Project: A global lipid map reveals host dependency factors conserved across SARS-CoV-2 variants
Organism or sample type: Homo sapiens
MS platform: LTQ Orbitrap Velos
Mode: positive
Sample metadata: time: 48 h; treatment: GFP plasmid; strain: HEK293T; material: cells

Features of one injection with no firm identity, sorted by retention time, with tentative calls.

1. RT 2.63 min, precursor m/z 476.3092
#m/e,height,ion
115.0569,0.285,
133.0868,1.000,C6H13O3+ (*CCOCCOCCO)
142.0728,0.031,
159.0834,0.225,
168.0241,0.031,
177.1132,0.229,C8H17O4+ (*CCOCCOCCOCCO)
203.1095,0.096,
235.0472,0.033,
270.3378,0.029,
292.2217,0.031,
351.0110,0.029,
385.0200,0.029,
444.2600,0.028,
459.2831,0.056,C20H43O11+
Call: Likely decaethylene glycol, OCCOCCOCCOCCOCCOCCOCCOCCOCCOCCO (C20H42O11, [M+NH4]+).
Ranked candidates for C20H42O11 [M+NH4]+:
- decaethylene glycol, OCCOCCOCCOCCOCCOCCOCCOCCOCCOCCO, p=0.90
- none of these, p=0.10

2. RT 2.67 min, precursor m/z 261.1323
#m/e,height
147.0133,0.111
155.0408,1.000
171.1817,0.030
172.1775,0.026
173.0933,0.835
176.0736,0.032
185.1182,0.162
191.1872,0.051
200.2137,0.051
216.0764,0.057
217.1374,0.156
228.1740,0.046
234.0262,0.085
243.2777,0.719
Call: Tentative composition C10H22NaO6+. A better scan would help confirm this. Some main peaks are unassigned, so the spectrum may be mixed.

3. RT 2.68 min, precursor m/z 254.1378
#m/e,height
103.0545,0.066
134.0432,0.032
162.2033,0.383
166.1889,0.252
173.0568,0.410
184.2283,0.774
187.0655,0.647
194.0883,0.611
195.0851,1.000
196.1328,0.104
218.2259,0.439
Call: Tentative composition C11H21NNaO4+. Another ion of the same compound would help confirm this. Some main peaks are unassigned, so the spectrum may be mixed.

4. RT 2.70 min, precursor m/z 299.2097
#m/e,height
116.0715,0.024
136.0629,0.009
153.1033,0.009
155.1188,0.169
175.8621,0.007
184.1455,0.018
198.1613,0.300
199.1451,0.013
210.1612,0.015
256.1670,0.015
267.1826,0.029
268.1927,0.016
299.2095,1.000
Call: Small ions: 155.1188 C8H15N2O+, 116.0715 C5H10NO2+. Ranked ion formulas (unconfirmed): C14H27N4O3+ (score 0.27, explains 86%).

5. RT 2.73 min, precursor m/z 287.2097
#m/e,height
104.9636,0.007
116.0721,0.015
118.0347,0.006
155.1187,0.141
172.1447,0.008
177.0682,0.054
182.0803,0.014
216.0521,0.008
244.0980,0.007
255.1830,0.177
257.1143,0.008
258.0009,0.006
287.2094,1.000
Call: Mass differences fit CH4O to 255.1830. Small ions: 155.1187 C8H15N2O+.

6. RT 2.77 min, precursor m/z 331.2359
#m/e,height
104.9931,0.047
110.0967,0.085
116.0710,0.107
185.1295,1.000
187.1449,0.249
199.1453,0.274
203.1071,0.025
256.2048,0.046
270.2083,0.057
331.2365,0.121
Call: Small ions: 116.0710 C5H10NO2+, 110.0967 C7H12N+. Ranked ion formulas (unconfirmed): C15H31N4O4+ (score 0.39, explains 66%).

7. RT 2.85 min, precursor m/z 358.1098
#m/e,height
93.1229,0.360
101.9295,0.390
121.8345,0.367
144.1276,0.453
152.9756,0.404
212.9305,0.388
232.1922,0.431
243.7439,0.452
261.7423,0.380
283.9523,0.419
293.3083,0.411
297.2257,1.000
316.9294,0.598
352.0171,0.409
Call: Tentative composition C16H22Cl2N3O2+.

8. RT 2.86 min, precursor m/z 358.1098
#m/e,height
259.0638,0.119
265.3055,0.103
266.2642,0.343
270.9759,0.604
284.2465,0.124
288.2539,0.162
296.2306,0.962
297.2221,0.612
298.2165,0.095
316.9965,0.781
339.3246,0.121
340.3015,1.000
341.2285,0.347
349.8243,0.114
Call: Tentative composition C16H22Cl2N3O2+. A better scan would help confirm this. Some main peaks are unassigned, so the spectrum may be mixed.

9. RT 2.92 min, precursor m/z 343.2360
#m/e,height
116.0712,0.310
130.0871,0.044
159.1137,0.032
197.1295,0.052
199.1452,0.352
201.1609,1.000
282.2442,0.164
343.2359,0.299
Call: Ranked ion formulas (unconfirmed): C16H31N4O4+ (score 0.58, explains 85%). The first would be C16H30N4O4 as [M+H]+. Assuming C16H31N4O4+: main product ions: 201.1609 C10H21N2O2+, 199.1452 C10H19N2O2+, 197.1295 C10H17N2O2+, 130.0871 C6H12NO2+, 116.0712 C5H10NO2+.

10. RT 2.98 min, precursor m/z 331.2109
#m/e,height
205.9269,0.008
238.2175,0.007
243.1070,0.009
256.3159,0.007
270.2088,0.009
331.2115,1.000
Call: Tentative composition C15H32NaO6+. Another ion of the same compound would help confirm this.

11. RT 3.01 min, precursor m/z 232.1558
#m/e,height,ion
107.0710,1.000,C4H11O3+
116.0538,0.121,
125.0266,0.026,
127.0052,0.029,
144.9286,0.028,
170.1187,0.513,C9H16NO2+
172.1167,0.453,
173.1087,0.089,
229.0846,0.028,
229.2476,0.026,
Call: Composition C11H22NO4+; not identified further. A better scan would help confirm this.

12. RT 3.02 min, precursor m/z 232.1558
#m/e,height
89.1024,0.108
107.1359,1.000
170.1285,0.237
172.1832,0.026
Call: Tentative composition C11H22NO4+. Some main peaks are unassigned, so the spectrum may be mixed.

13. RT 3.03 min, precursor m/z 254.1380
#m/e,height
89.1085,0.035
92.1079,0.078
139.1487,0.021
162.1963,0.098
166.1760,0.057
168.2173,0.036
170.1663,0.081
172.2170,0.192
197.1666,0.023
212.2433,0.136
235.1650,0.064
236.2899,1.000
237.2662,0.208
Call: Tentative composition C11H21NNaO4+. Another ion of the same compound would help confirm this. Some main peaks are unassigned, so the spectrum may be mixed.

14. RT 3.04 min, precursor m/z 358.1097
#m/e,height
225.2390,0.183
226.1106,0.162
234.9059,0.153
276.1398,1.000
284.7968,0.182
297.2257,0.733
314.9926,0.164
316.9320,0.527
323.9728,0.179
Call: [M+H]+ of C16H21Cl2N3O2; best candidate, uncertain: Bendamustine, Cn1c(CCCC(=O)O)nc2cc(N(CCCl)CCCl)ccc21.

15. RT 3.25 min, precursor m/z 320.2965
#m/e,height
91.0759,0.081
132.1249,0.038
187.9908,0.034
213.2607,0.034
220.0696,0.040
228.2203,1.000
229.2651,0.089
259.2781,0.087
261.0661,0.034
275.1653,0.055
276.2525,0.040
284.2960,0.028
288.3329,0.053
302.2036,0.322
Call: Tentative composition C21H38NO+. A better scan would help confirm this. Some main peaks are unassigned, so the spectrum may be mixed.

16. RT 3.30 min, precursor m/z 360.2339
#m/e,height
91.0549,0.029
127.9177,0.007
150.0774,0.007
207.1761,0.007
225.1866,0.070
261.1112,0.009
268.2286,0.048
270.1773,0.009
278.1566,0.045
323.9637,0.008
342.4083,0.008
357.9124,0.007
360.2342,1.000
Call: Small ions: 150.0774 C5H12NO4+, 91.0549 C7H7+. Often a marker: 91.0549 (benzyl or tropylium); isomers are possible.

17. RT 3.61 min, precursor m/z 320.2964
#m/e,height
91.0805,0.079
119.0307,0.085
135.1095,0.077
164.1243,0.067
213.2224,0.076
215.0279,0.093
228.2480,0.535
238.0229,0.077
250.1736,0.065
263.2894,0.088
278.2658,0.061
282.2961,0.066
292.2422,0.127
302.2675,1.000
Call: Tentative composition C21H38NO+. Some main peaks are unassigned, so the spectrum may be mixed.

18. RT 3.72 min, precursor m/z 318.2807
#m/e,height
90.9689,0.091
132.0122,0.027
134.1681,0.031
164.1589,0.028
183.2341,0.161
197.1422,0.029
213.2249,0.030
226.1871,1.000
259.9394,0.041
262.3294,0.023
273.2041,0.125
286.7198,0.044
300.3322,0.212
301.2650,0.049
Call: Tentative composition C21H36NO+. Some main peaks are unassigned, so the spectrum may be mixed.

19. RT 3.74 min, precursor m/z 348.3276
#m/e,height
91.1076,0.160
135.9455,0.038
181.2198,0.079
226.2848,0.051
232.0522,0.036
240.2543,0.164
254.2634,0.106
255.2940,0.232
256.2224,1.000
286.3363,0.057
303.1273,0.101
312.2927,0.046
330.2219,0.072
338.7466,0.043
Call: Tentative composition C23H42NO+. A better scan would help confirm this. Some main peaks are unassigned, so the spectrum may be mixed.

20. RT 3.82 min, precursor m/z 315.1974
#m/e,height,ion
147.0811,0.017,
187.1129,0.487,C13H15O+
199.1124,0.014,
227.1431,0.024,
254.2131,0.149,
269.1914,0.091,C19H25O+
284.2593,0.022,
297.2908,0.016,
315.1971,1.000,C20H27O3+ precursor
Call: Likely CC(C)c1ccc2c(c1)C(=O)CC1C(C)(C(=O)O)CCCC21C (C20H26O3, [M+H]+). Likely class: Prenol lipids.
Ranked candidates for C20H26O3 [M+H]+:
- CC(C)c1ccc2c(c1)C(=O)CC1C(C)(C(=O)O)CCCC21C, p=0.71
- CC(C)c1ccc2c(c1)CC(=O)C1C(C)(C(=O)O)CCCC21C, p=0.06
- CC(C)c1ccc2c(c1)C(=O)CC1C(C)(OC=O)CCCC21C, p=0.04
- CC(C)c1ccc2c(c1)C(=O)CC1(C)C(C(=O)O)CCCC21C, p=0.03
- none of these, p=0.16

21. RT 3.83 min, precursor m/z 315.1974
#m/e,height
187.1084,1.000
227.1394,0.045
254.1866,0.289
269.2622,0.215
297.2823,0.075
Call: Likely formula C20H26O3 ([M+H]+, ion C20H27O3+). Some main peaks are unassigned, so the spectrum may be mixed.

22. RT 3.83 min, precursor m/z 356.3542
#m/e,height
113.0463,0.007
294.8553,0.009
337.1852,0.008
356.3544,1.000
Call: Composition C22H46NO2+; not identified further.

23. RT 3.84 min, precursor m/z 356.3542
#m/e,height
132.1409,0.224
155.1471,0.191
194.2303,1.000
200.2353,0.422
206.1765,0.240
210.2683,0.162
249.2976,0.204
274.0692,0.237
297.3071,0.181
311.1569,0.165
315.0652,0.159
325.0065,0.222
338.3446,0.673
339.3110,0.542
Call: Tentative composition C22H46NO2+. Some main peaks are unassigned, so the spectrum may be mixed.

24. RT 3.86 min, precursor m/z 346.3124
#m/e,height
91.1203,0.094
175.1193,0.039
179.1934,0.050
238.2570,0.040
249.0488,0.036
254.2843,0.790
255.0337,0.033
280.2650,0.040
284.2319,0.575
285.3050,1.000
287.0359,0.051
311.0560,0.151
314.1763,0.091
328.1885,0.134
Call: Tentative composition C23H40NO+.

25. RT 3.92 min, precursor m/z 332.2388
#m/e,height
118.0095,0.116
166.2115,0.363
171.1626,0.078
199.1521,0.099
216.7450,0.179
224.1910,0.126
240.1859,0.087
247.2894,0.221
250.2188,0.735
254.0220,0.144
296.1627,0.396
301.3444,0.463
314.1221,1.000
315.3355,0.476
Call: Tentative composition C24H30N+. A better scan would help confirm this. Some main peaks are unassigned, so the spectrum may be mixed.

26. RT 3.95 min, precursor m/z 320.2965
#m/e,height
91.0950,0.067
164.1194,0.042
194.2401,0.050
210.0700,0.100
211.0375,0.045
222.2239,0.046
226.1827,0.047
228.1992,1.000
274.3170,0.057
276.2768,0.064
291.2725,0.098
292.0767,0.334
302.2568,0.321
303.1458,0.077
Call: Tentative composition C21H38NO+. A better scan would help confirm this. Some main peaks are unassigned, so the spectrum may be mixed.

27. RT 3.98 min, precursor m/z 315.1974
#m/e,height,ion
122.9515,0.007,
154.8930,0.007,
156.9501,0.008,
187.1129,0.261,C13H15O+
254.2124,0.019,
266.2508,0.014,
269.1917,0.051,C19H25O+
284.2599,0.028,
297.2910,0.025,
315.1974,1.000,C20H27O3+ precursor
Call: [M+H]+ of C20H26O3; best candidate, uncertain: CC(C)c1ccc2c(c1)C(=O)CC1C(C)(C(=O)O)CCCC21C. A better scan would help confirm this.
Ranked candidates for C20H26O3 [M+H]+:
- CC(C)c1ccc2c(c1)C(=O)CC1C(C)(C(=O)O)CCCC21C, p=0.53
- CCc1c(C)ccc2c1C(=O)CC1C(C)(C(=O)O)CCCC21C, p=0.03
- none of these, p=0.44

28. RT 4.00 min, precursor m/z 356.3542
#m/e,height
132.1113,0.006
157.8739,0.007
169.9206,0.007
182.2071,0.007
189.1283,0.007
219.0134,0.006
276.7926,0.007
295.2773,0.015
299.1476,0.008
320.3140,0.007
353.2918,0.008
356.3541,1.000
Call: Tentative composition C22H46NO2+.

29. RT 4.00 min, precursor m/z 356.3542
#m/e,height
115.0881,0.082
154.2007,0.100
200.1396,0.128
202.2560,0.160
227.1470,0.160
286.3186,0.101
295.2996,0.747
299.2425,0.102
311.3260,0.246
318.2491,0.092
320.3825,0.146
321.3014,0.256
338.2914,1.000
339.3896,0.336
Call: Tentative composition C22H46NO2+. Some main peaks are unassigned, so the spectrum may be mixed.
